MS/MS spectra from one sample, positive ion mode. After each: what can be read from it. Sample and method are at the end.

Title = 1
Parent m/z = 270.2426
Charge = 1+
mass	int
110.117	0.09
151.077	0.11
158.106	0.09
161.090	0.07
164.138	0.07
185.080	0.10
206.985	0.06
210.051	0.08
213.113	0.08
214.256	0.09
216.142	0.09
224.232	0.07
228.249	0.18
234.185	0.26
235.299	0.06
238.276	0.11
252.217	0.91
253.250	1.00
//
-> Tentative composition C16H32NO2+. It comes off at 2089 s.

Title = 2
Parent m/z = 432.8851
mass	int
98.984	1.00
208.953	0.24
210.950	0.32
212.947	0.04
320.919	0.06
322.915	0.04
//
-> Reads as inorganic or metal-containing ion. Confidence 0.80. It comes off at 2090 s.

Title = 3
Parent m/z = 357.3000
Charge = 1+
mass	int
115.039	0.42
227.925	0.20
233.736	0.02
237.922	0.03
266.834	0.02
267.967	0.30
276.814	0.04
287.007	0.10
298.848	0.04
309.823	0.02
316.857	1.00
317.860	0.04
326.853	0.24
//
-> Tentative composition C21H41O4+. Much of the strong signal is not assigned to this ion. It comes off at 2094 s.

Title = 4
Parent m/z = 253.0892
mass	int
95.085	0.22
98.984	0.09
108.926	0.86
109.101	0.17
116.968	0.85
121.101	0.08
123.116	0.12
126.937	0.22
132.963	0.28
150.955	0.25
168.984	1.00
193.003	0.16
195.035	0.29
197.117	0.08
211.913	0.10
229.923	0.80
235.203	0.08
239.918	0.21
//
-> Fragments with one fitting formula: 123.116 C9H15+, 121.101 C9H13+, 109.101 C8H13+, 95.085 C7H11+. Formula: undetermined. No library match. It comes off at 2105 s.

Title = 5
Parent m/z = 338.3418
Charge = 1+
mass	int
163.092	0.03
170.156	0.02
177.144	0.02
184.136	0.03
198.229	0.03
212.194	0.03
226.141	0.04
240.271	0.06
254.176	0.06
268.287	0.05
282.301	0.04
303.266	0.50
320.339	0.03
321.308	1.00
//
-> Ion formula C22H44NO+; adduct and structure open. A better scan would help confirm this. Much of the strong signal is not assigned to this ion. It comes off at 2111 s.

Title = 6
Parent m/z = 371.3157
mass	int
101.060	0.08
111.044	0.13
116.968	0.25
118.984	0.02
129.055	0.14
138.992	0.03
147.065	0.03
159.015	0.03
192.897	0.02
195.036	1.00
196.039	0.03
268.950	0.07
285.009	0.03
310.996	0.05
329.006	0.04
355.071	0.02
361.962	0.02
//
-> Ion formula C22H43O4+; adduct and structure open. Much of the strong signal is not assigned to this ion. It comes off at 2113 s.

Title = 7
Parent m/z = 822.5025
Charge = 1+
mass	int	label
184.073	0.07	C10H11NNaO+
219.174	0.16	C15H23O+
343.163	0.05	C17H24N2NaO4+
386.168	1.00	C18H25N3NaO5+
604.334	0.37	C33H47N3NaO6+
822.500	0.26	precursor
//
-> Tentative composition C48H69N3NaO7+. Likely class: Benzene and substituted derivatives. Confidence 0.66. It comes off at 2121 s.
Possible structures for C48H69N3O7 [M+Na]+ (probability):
CC(C)(C)c1cc(Cn2c(=O)n(Cc3cc(C(C)(C)C)c(O)c(C(C)(C)C)c3)c(=O)n(Cc3cc(C(C)(C)C)c(O)c(C(C)(C)CO)c3)c2=O)cc(C(C)(C)C)c1O (in silico) (0.06)
CC(C)(C)c1cc(Cn2c(=O)n(Cc3cc(C(C)(C)C)c(O)c(C(C)(C)C)c3)c(=O)n(Cc3cc(C(C)(C)C)c(O)c(C(C)(C)C)c3O)c2=O)cc(C(C)(C)C)c1O (in silico) (0.05)
CC(C)(C)c1cc(Cn2c(=O)n(Cc3cc(C(C)(C)C)c(O)c(C(C)(C)C)c3)c(=O)n(C(O)c3cc(C(C)(C)C)c(O)c(C(C)(C)C)c3)c2=O)cc(C(C)(C)C)c1O (in silico) (0.04)
none of these (0.85)

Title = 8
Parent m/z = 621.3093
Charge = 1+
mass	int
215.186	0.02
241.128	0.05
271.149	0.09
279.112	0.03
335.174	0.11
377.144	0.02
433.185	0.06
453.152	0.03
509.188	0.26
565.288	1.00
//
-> Ion formula C33H51O7P2+; adduct and structure open. A better scan would help confirm this. It comes off at 2125 s.

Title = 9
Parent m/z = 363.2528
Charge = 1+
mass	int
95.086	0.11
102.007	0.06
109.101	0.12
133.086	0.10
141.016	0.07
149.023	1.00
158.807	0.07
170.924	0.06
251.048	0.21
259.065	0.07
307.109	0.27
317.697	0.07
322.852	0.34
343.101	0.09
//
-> Fragments with one fitting formula: 133.086 C6H13O3+, 109.101 C8H13+, 95.086 C7H11+. Formula: undetermined. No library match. It comes off at 2127 s.

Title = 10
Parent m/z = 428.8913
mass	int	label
98.984	1.00
149.044	0.03
208.953	0.63	C3H8Cl2O4P+
318.922	0.12
341.017	0.07
359.028	0.10
361.962	0.02
370.962	0.06
371.958	0.04
//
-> [M+H]+ of C9H15Cl6O4P; probably Tris(1,3-dichloro-2-propyl) phosphate, O=P(OC(CCl)CCl)(OC(CCl)CCl)OC(CCl)CCl or a near isomer. Likely class: Organic phosphoric acids and derivatives. Confidence 0.77. It comes off at 2142 s.
Possible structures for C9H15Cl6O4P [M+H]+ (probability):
Tris(1,3-dichloro-2-propyl) phosphate, O=P(OC(CCl)CCl)(OC(CCl)CCl)OC(CCl)CCl (0.40)
none of these (0.60)

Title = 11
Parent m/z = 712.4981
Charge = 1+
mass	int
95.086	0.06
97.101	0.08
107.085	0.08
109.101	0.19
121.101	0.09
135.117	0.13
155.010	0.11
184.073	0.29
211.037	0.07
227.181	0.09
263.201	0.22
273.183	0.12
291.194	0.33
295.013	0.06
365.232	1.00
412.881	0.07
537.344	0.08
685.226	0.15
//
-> Fragments with one fitting formula: 135.117 C10H15+, 121.101 C9H13+, 109.101 C8H13+, 107.085 C8H11+, 97.101 C7H13+, 95.086 C7H11+. Formula: undetermined. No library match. It comes off at 2144 s.

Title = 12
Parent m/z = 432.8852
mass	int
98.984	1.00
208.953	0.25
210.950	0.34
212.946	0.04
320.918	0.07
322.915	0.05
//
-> Reads as inorganic or metal-containing ion. Confidence 0.80. It comes off at 2150 s.

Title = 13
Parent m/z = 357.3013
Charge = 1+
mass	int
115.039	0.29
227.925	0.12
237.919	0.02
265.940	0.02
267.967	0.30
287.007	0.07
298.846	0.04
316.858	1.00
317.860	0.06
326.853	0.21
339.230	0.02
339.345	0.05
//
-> Tentative composition C21H41O4+. Much of the strong signal is not assigned to this ion. It comes off at 2158 s.

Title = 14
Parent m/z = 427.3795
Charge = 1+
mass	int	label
101.060	0.48	C5H9O2+
111.044	1.00	C6H7O2+
126.903	0.02
129.054	0.68	C6H9O3+
147.065	0.09	C6H11O4+
167.031	0.02
229.002	0.03
269.210	0.06	C16H29O3+
279.092	0.04
280.994	0.02
281.067	0.03
287.026	0.03
//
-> C26H51O4+; most likely C26H50O4 as [M+H]+. No structure assigned. Confidence 0.99. It comes off at 2161 s.
Possible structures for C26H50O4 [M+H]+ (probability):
bis(8-methylnonyl) hexanedioate, CC(C)CCCCCCCOC(=O)CCCCC(=O)OCCCCCCCC(C)C (0.21)
didecyl hexanedioate, CCCCCCCCCCOC(=O)CCCCC(=O)OCCCCCCCCCC (0.08)
bis(5-methyl-2-propan-2-ylhexyl) hexanedioate, CC(C)CCC(COC(=O)CCCCC(=O)OCC(CCC(C)C)C(C)C)C(C)C (0.03)
none of these (0.68)

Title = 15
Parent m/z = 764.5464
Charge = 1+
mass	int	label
184.073	1.00	C5H15NO4P+
185.076	0.10
186.079	0.07
188.883	0.04
231.910	0.03
248.298	0.04
278.124	0.03
297.968	0.03
412.858	0.03
623.510	0.04
642.597	0.03
666.459	0.12	C38H67O7P+•
683.236	0.06
689.313	0.03
//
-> Tentatively the lipid PS 34:0 (C40H78NO10P, [M+H]+). A better scan would help confirm this. Confidence 0.65. It comes off at 2164 s.

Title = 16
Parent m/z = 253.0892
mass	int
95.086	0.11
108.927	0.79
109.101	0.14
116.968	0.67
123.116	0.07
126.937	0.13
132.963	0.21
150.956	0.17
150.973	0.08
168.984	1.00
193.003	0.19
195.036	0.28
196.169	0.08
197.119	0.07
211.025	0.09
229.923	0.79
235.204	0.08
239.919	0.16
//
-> Fragments with one fitting formula: 123.116 C9H15+, 109.101 C8H13+, 95.086 C7H11+. Formula: undetermined. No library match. It comes off at 2170 s.

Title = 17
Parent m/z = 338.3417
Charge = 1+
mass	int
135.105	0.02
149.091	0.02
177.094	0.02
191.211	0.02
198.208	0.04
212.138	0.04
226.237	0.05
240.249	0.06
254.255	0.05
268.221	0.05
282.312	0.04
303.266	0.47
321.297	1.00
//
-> Ion formula C22H44NO+; adduct and structure open. A better scan would help confirm this. Much of the strong signal is not assigned to this ion. It comes off at 2176 s.

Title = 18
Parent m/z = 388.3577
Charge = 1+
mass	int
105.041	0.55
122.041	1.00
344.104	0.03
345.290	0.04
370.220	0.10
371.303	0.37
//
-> Ion formula C26H46NO+; adduct and structure open. A better scan would help confirm this. It comes off at 2179 s.

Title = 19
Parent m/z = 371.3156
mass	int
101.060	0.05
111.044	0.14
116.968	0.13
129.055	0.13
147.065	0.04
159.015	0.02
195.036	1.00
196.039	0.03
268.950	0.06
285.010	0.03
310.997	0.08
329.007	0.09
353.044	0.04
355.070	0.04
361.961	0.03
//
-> Ion formula C22H43O4+; adduct and structure open. Much of the strong signal is not assigned to this ion. It comes off at 2189 s.

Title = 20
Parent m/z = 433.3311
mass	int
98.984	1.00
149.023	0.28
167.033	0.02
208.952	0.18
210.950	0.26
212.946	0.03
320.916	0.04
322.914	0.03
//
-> Tentative composition C27H45O4+. This ion alone may not settle the call. Much of the strong signal is not assigned to this ion. It comes off at 2210 s.

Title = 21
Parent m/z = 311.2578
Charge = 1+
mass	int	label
93.070	0.21	C7H9+
95.085	0.52	C7H11+
97.065	0.11	C6H9O+
97.101	0.37	C7H13+
107.085	0.25	C8H11+
109.101	0.33	C8H13+
111.117	0.11	C8H15+
121.101	0.49	C9H13+
123.117	0.18	C9H15+
125.096	0.09	C8H13O+
135.117	0.54	C10H15+
137.132	0.10	C10H17+
139.112	0.11	C9H15O+
149.132	0.20	C11H17+
235.051	0.24
252.207	0.09
253.890	0.12
311.258	1.00	precursor
//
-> Ion formula C19H35O3+; adduct and structure open. Confidence 1.00. It comes off at 2222 s.

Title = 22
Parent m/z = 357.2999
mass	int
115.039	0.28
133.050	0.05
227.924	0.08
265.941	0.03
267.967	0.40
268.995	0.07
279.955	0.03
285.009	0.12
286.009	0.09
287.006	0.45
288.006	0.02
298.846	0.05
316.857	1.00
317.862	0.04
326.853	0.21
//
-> Tentative composition C21H41O4+. It comes off at 2229 s.

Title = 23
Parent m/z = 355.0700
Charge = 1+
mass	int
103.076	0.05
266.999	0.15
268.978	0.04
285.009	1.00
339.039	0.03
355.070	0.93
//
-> Reads as siloxane background ion. Confidence 0.95. It comes off at 2238 s.

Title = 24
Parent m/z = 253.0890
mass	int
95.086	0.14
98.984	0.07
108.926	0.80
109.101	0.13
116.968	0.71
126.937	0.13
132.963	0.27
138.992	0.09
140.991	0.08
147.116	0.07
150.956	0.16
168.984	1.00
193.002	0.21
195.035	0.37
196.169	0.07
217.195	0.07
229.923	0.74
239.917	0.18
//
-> Fragments with one fitting formula: 109.101 C8H13+, 95.086 C7H11+. Formula: undetermined. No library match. It comes off at 2247 s.

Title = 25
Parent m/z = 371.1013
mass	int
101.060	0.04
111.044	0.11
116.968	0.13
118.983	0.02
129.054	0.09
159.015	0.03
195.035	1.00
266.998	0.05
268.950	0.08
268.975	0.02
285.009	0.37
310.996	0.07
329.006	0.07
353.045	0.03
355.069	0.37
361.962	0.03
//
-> Reads as siloxane background ion. Confidence 0.95. It comes off at 2253 s.

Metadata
Species: Homo sapiens
MS platform: LTQ Orbitrap Velos
Preparation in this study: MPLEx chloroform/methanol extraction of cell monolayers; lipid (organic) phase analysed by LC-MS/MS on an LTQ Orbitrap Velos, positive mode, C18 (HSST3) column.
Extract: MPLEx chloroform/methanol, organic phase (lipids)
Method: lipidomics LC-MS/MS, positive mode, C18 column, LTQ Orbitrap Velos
Strain: Calu-3
Time: 36 h
Treatment: pandemic H1N1 influenza virus (Cal04)
Material: cultured lung cells, lipid extract
Project: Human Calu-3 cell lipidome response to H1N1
Keywords: omics, lipidomics, H7N9
Repository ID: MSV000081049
